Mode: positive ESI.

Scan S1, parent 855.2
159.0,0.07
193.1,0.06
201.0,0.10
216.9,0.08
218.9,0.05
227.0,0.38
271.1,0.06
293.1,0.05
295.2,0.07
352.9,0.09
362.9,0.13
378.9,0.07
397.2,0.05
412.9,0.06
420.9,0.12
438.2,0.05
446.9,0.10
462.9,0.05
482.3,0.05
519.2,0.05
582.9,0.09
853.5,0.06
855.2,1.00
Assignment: Likely siloxane background ion. This scan alone may not settle the call. Eluted at 11.4 min.

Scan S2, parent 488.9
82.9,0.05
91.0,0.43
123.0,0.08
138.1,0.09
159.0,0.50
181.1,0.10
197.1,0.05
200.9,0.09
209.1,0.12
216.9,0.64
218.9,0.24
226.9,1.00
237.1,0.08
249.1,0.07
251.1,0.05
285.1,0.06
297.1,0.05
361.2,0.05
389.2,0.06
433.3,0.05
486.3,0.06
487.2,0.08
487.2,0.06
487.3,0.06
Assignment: Likely inorganic or metal-containing ion. Eluted at 11.4 min.

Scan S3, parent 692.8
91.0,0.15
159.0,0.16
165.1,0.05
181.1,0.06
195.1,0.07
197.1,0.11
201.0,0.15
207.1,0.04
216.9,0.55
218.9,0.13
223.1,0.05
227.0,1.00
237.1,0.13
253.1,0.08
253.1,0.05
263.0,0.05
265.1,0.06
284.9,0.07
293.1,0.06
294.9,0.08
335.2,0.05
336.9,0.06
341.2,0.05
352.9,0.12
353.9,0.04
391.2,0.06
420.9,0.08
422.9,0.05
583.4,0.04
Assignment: Likely inorganic or metal-containing ion. Eluted at 11.4 min.

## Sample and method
MS platform: maXis
Run type: blank
Title: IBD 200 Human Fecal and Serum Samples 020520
